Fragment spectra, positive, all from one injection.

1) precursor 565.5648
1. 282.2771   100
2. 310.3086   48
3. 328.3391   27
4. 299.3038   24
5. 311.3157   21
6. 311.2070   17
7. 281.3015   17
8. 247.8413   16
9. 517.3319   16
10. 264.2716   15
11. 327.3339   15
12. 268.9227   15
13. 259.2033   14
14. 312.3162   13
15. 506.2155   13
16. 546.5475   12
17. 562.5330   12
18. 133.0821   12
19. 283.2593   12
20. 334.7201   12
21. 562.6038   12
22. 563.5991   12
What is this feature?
The ion is C36H73N2O2+. A better scan would help confirm this. Eluted at 595 s.

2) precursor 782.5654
1. 184.0736   100
2. 782.5704   19 precursor
3. 233.1727   17
4. 117.0908   12 C6H13O2+
5. 203.1279   11 C10H19O4+
6. 577.5198   11 C37H69O4+
7. 125.0027   10
8. 723.5024   10 C41H72O8P+
9. 185.0768   9
10. 599.4993   9
11. 780.5272   9
12. 603.5754   7
13. 171.1610   7
14. 115.0781   6
15. 185.1138   6
16. 227.1226   6
17. 719.4560   6
18. 197.2275   6 C14H29+
19. 467.2529   6 C25H40O6P+
20. 545.1169   6
21. 81.0688   5 C6H9+
22. 166.1324   5
Annotation?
C44H81NO8P+; most likely C44H80NO8P as [M+H]+. No structure assigned. Likely class: Glycerophospholipids. Estimated probability 0.74. Eluted at 597 s.

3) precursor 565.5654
1. 282.2776   100 C18H36NO+
2. 310.3103   87 C20H40NO+
3. 311.3089   29
4. 299.3022   25
5. 300.3052   18
6. 562.3291   15
7. 281.2951   13 C18H37N2+
8. 328.3391   13
9. 283.2861   13
10. 284.2892   13
11. 95.0849   12 C7H11+
12. 309.3336   11
13. 155.1418   11 C10H19O+
14. 239.2547   10
15. 111.0438   10 C6H7O2+
16. 239.1932   10
17. 112.9857   9
18. 257.2739   9
19. 475.2319   9
20. 350.2620   8
21. 549.5444   8
22. 563.3383   8
Annotation?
Tentatively N-[2-(hexadecanoylamino)ethyl]octadecanamide, CCCCCCCCCCCCCCCCCC(=O)NCCNC(=O)CCCCCCCCCCCCCCC or a related isomer (C36H72N2O2, [M+H]+). A better scan would help confirm this. Estimated probability 0.69. Eluted at 600 s.
Structure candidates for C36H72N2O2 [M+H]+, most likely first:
  N-[2-(hexadecanoylamino)ethyl]octadecanamide, CCCCCCCCCCCCCCCCCC(=O)NCCNC(=O)CCCCCCCCCCCCCCC (0.69)
  other (0.31)

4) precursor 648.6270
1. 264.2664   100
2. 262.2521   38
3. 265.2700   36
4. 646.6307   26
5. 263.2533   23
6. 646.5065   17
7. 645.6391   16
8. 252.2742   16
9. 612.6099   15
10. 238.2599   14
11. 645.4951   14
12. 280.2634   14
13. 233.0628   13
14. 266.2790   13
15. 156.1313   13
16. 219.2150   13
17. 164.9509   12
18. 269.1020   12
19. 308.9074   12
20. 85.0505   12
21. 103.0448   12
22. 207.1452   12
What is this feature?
Ion formula probably C42H82NO3+. Some main peaks are unassigned, so the spectrum may be mixed. Eluted at 600 s.

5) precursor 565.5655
1. 310.3101   100 C20H40NO+
2. 282.2792   99 C18H36NO+
3. 311.3101   38
4. 299.3031   30
5. 281.2918   29
6. 327.3381   20 C20H43N2O+
7. 283.2798   16
8. 309.3285   15 C20H41N2+
9. 328.3337   15
10. 329.3446   13
11. 312.3827   12
12. 563.3726   10
13. 562.3216   10
14. 310.3833   10
15. 74.0590   9 C3H8NO+
16. 552.6987   9
17. 300.3087   9
18. 162.1291   9 C11H16N+
19. 117.0875   8
20. 87.0623   8
21. 283.3133   8 C18H39N2+
22. 407.3374   8
Best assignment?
Ion formula probably C36H73N2O2+. Estimated probability 0.57. Eluted at 604 s.
Structure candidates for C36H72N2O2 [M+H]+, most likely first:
  N-[2-(hexadecanoylamino)ethyl]octadecanamide, CCCCCCCCCCCCCCCCCC(=O)NCCNC(=O)CCCCCCCCCCCCCCC (0.37)
  N-[4-(hexadecanoylamino)butyl]hexadecanamide, CCCCCCCCCCCCCCCC(=O)NCCCCNC(=O)CCCCCCCCCCCCCCC (0.05)
  other (0.58)

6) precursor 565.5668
1. 282.2791   100 C18H36NO+
2. 310.3105   98 C20H40NO+
3. 311.3121   32
4. 309.3253   25 C20H41N2+
5. 283.2842   23
6. 281.2941   20 C18H37N2+
7. 299.3052   20 C18H39N2O+
8. 327.3349   15 C20H43N2O+
9. 300.3042   6
10. 565.5681   6 precursor
11. 328.3389   4
12. 284.2832   4
13. 327.3788   3
14. 312.3176   3
15. 198.1554   2
16. 256.8881   2
17. 311.2617   2
18. 375.1921   2
19. 311.2352   2
20. 476.7061   2
21. 227.8961   2
22. 302.3081   2
What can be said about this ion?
Likely N-[2-(hexadecanoylamino)ethyl]octadecanamide, CCCCCCCCCCCCCCCCCC(=O)NCCNC(=O)CCCCCCCCCCCCCCC or a close isomer (C36H72N2O2, [M+H]+). Likely class: Fatty Acyls. Estimated probability 0.73. Eluted at 614 s.
Structure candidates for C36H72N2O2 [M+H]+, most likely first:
  N-[2-(hexadecanoylamino)ethyl]octadecanamide, CCCCCCCCCCCCCCCCCC(=O)NCCNC(=O)CCCCCCCCCCCCCCC (0.73)
  other (0.27)

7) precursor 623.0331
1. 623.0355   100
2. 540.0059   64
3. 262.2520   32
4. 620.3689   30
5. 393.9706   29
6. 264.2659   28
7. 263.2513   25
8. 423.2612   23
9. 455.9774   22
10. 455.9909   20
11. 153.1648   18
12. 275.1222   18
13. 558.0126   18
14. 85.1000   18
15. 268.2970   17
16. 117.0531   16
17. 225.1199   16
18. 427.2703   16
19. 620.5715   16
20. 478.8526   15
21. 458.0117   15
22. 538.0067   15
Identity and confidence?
Small ions: 153.1648 C11H21+, 85.1000 C6H13+. Formula: undetermined. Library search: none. Eluted at 682 s.

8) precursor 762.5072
1. 184.0736   100
2. 762.4985   35 precursor
3. 609.0384   15
4. 760.6624   12
5. 117.0919   11 C6H13O2+
6. 136.1055   11
7. 240.0148   11
8. 287.2652   10
9. 125.0018   10
10. 480.2605   10
11. 233.1751   9 C12H25O4+
12. 120.9646   9
13. 186.0816   9
14. 391.1806   9
15. 307.2920   9
16. 643.5175   9
17. 158.9583   8
18. 760.5771   8
19. 178.0082   8
20. 459.2867   8 C24H44O6P+
21. 185.0757   8
22. 157.1190   7
Identity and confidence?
Ion formula probably C43H73NO8P+. Likely class: Glycerophospholipids. Estimated probability 0.74. Eluted at 686 s.

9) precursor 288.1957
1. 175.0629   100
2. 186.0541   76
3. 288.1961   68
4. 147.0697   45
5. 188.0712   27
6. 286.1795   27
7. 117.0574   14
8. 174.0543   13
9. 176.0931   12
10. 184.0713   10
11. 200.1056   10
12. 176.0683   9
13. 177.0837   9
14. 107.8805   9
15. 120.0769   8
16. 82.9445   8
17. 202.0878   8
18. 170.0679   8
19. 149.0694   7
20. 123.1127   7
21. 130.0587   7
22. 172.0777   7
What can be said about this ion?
The ion is C18H26NO2+. A better scan would help confirm this. Eluted at 695 s.

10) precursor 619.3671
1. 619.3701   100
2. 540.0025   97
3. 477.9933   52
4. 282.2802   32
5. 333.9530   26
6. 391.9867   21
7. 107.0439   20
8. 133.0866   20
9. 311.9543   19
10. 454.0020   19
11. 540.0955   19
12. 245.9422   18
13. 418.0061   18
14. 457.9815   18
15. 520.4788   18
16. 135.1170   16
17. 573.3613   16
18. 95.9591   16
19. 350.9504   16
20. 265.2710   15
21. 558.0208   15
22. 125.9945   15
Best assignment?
Neutral losses: CH2O2 to 573.3613. Small ions: 135.1170 C10H15+. Formula: undetermined. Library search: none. Eluted at 696 s.

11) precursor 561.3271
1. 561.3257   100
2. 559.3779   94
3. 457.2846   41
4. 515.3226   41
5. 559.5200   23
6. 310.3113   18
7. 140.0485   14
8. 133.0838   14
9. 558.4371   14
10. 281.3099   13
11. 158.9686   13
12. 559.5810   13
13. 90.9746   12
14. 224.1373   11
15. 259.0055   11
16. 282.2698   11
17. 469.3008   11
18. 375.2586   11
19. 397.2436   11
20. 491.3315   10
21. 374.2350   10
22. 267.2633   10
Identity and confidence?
Ion formula probably C28H49O11+. The call may need more than this one scan. Some main peaks are unassigned, so the spectrum may be mixed. Eluted at 759 s.

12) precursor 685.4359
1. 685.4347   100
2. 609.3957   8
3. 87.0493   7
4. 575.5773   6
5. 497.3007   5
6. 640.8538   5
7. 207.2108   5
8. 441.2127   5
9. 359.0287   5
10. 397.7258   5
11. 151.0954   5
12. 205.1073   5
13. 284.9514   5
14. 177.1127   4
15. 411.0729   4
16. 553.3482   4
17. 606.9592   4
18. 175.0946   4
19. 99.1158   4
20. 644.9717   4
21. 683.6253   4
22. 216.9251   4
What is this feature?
Ion formula probably C42H63NaO4P+. This ion alone may not settle the call. Eluted at 774 s.

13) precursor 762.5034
1. 184.0726   100
2. 762.4974   72 precursor
3. 163.1124   19 C11H15O+
4. 82.0722   19
5. 625.5174   19 C39H70NaO4+
6. 644.5956   18
7. 186.0857   16
8. 226.9605   15
9. 227.9829   15
10. 445.7376   14
11. 632.6270   14
12. 101.0706   14
13. 480.2551   14
14. 661.5953   14
15. 662.9918   13
16. 185.9937   12
17. 415.2302   12
18. 458.2510   12
19. 508.2023   12
20. 547.3786   12
21. 623.4906   12
22. 760.5682   12
What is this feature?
Ion formula probably C41H74NNaO8P+. This ion alone may not settle the call. Estimated probability 0.69. Eluted at 788 s.

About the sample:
Instrument: maXis
Sample metadata: run type: blank
Title: CF Strains ASM Media
Accession: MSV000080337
